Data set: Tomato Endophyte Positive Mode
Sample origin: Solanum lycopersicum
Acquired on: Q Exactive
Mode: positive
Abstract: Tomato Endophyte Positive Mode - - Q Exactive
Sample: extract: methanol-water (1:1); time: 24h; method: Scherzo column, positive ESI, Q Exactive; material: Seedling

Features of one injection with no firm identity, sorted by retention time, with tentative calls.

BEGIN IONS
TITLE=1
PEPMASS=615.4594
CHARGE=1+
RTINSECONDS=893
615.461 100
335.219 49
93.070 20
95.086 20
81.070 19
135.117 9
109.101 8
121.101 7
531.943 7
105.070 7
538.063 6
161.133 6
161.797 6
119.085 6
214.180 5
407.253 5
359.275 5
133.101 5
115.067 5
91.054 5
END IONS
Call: Best ion formula, uncertain: C36H64NaO6+.
Fragment ions: 615.461 C36H64NaO6+ precursor | 335.219 C18H32NaO4+ | 161.133 C12H17+ | 135.117 C10H15+ | 133.101 C10H13+ | 121.101 C9H13+ | 119.085 C9H11+ | 109.101 C8H13+ | 105.070 C8H9+ | 95.086 C7H11+ | 93.070 C7H9+ | 91.054 C7H7+ | 81.070 C6H9+

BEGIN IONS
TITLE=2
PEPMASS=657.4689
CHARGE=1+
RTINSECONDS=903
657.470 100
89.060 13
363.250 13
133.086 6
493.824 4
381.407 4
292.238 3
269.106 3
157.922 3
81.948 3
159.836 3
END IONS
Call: Fragments with one fitting formula: 133.086 C6H13O3+, 89.060 C4H9O2+. Possible markers: 133.086 (polyethylene glycol unit), 89.060 (polyethylene glycol unit). Candidate ion formulas, none certain: C35H65N2O9+ 0.19.

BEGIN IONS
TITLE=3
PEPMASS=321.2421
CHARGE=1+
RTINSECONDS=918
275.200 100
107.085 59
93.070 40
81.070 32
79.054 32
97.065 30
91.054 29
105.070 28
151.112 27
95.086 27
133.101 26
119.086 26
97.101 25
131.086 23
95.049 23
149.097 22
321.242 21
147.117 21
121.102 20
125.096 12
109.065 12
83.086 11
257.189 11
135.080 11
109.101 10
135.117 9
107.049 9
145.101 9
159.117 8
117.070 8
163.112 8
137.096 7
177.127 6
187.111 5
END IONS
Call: A weak lead: FA 18:4;O ethyl ester, C20H32O3, [M+H]+.
Fragment ions: 321.242 C20H33O3+ precursor | 275.200 C18H27O2+ | 257.189 C18H25O+ | 177.127 C12H17O+ | 163.112 C11H15O+ | 159.117 C12H15+ | 151.112 C10H15O+ | 149.097 C10H13O+ | 147.117 C11H15+ | 145.101 C11H13+ | 137.096 C9H13O+ | 135.117 C10H15+ | 135.080 C9H11O+ | 133.101 C10H13+ | 131.086 C10H11+ | 125.096 C8H13O+ | 121.102 C9H13+ | 119.086 C9H11+ | 117.070 C9H9+ | 109.101 C8H13+ | 109.065 C7H9O+ | 107.085 C8H11+ | 107.049 C7H7O+ | 105.070 C8H9+ | 97.101 C7H13+ | 97.065 C6H9O+ | 95.086 C7H11+ | 95.049 C6H7O+ | 93.070 C7H9+ | 91.054 C7H7+ | 83.086 C6H11+ | 81.070 C6H9+ | 79.054 C6H7+

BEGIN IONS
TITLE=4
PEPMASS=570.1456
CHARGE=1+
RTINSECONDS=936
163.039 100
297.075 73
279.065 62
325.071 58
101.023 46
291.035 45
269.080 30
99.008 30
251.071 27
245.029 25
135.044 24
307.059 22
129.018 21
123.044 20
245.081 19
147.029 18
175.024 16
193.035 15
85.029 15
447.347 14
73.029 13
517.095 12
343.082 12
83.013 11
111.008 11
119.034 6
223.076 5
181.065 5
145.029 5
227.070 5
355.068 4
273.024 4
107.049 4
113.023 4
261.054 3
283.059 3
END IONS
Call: Candidate ion formulas, none certain: C24H28NO15+ 0.89. If right, neutral C24H24O15, [M+NH4]+. Assuming C24H28NO15+: fragment formulas: 355.068 C15H15O10+, 343.082 C18H15O7+, 325.071 C18H13O6+, 307.059 C18H11O5+, 297.075 C17H13O5+, 291.035 C10H11O10+, 279.065 C17H11O4+, 269.080 C16H13O4+, 251.071 C16H11O3+, 245.081 C14H13O4+, 245.029 C9H9O8+, 227.070 C14H11O3+, 223.076 C15H11O2+, 193.035 C6H9O7+, 181.065 C13H9O+, 175.024 C6H7O6+, 163.039 C9H7O3+, 147.029 C5H7O5+, 145.029 C9H5O2+, 135.044 C8H7O2+, 129.018 C5H5O4+, 123.044 C7H7O2+, 119.034 C4H7O4+, 111.008 C5H3O3+, 101.023 C4H5O3+, 99.008 C4H3O3+, 85.029 C4H5O2+, 83.013 C4H3O2+, 73.029 C3H5O2+.

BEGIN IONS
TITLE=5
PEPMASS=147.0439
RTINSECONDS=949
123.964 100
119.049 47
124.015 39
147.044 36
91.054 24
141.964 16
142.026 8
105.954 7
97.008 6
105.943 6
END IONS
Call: Ion formula C9H7O2+; adduct and structure open. Much of the strong signal is not assigned to this ion.
